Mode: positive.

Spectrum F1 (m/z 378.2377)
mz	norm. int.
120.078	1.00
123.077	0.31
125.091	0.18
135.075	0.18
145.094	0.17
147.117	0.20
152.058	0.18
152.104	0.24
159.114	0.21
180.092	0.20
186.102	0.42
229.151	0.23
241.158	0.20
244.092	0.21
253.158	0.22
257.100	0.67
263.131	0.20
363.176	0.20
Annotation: The ion is C20H32N3O4+. A better scan would help confirm this. tR 195 s.

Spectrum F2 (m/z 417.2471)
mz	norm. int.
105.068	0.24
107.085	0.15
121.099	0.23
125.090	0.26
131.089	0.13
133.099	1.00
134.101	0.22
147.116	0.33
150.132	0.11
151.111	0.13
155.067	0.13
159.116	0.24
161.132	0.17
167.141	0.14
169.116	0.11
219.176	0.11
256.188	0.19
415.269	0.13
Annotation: The ion is C21H37O8+. Much of the strong signal is not assigned to this ion. tR 218 s.

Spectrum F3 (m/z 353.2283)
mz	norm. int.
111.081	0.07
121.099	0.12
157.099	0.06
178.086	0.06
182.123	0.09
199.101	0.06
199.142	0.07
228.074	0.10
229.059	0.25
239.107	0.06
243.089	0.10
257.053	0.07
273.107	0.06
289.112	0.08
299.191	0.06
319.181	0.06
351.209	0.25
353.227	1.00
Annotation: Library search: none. Formula: undetermined. tR 262 s.

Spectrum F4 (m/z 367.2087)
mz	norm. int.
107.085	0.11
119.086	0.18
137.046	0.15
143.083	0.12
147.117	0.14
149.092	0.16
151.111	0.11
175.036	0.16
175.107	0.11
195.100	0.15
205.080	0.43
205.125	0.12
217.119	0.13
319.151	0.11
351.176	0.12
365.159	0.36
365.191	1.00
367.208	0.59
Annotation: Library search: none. Formula: undetermined. Fragments with one fitting formula: 149.092 C5H13N2O3+, 147.117 C11H15+, 107.085 C8H11+. tR 216 s.

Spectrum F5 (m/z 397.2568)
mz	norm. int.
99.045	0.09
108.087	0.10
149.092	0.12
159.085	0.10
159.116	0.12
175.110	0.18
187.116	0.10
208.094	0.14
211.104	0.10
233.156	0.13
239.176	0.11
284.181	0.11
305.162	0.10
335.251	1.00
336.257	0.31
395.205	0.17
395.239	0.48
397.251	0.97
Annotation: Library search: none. Formula: undetermined. Fragments with one fitting formula: 159.116 C12H15+, 149.092 C5H13N2O3+, 99.045 C5H7O2+. tR 246 s.

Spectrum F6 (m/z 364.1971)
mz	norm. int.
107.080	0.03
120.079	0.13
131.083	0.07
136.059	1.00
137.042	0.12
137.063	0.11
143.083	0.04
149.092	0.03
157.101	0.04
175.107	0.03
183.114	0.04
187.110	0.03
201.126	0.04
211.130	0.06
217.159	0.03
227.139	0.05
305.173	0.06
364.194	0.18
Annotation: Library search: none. Formula: undetermined. tR 192 s.

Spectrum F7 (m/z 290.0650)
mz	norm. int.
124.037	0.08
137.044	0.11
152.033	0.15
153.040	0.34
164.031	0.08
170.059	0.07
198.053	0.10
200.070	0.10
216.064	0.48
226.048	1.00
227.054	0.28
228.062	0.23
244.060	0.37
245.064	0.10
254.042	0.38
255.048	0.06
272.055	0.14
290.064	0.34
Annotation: [M+H]+ of C14H11NO6; a weak lead is 3-(5-carboxy-2-hydroxyanilino)-4-hydroxybenzoic acid, O=C(O)c1ccc(O)c(Nc2cc(C(=O)O)ccc2O)c1 or something close to it. tR 195 s.

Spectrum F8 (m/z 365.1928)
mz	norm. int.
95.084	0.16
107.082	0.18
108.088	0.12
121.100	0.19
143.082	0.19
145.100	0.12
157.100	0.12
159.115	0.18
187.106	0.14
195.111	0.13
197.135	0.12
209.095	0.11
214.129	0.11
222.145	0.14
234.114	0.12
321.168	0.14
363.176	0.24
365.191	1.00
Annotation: Ion formula probably C18H30NaO6+. A better scan would help confirm this. tR 227 s.

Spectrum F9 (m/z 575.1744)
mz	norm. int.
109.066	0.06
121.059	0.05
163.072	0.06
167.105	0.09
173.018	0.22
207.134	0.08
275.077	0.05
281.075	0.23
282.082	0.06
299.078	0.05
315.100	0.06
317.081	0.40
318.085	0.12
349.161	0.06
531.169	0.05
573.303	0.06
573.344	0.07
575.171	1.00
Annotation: The ion is C26H32NaO13+. A better scan would help confirm this. tR 225 s.

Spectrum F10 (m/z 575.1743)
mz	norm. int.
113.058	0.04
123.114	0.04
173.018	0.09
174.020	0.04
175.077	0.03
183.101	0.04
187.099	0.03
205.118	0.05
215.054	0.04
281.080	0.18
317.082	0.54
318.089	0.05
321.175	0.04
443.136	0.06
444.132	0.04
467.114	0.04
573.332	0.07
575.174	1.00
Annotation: The ion is C26H32NaO13+. A better scan would help confirm this. tR 219 s.

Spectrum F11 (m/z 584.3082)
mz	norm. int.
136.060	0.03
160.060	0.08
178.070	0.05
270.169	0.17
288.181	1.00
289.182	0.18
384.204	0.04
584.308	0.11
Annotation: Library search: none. Tentative formulas, best first: C26H50NO11S+ 0.68. Assuming C26H50NO11S+: main product ions: 288.181 C14H26NO5+, 270.169 C14H24NO4+, 178.070 C6H12NO5+, 160.060 C6H10NO4+. tR 284 s.

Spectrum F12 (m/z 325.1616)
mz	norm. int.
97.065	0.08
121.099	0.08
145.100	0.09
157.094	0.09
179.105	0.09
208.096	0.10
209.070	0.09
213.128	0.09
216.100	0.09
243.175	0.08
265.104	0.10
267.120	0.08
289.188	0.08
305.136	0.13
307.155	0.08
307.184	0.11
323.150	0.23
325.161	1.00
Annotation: Ion formula probably C15H26NaO6+. A better scan would help confirm this. tR 192 s.

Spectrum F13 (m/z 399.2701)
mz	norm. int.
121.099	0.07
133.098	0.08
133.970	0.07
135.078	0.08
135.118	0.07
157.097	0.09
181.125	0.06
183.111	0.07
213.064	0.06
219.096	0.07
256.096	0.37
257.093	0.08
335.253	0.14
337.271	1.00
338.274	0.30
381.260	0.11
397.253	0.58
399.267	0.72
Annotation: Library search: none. Formula: undetermined. Losses from the precursor: H2O to 381.260. tR 243 s.

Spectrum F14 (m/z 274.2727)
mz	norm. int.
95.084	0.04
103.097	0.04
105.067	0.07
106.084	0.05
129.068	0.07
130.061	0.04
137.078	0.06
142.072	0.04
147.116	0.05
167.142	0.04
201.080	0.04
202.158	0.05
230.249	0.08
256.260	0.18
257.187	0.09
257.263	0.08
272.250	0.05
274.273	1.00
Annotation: The ion is C16H36NO2+. A better scan would help confirm this. tR 298 s.

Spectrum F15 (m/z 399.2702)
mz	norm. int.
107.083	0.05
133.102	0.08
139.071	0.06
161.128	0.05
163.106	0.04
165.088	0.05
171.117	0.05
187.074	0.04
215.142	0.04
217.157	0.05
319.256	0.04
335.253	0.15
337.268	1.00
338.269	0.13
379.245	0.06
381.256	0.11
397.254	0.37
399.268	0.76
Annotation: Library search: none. Formula: undetermined. Fragments with one fitting formula: 133.102 C10H13+. tR 241 s.

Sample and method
Organism: Atta texana
Acquired on: maXis
This injection: method: C18 reversed phase LC, maXis Q-TOF, ESI positive; extract: dichloromethane-methanol (2:1); material: fungus garden; setting: fungus garden layer A
Dataset: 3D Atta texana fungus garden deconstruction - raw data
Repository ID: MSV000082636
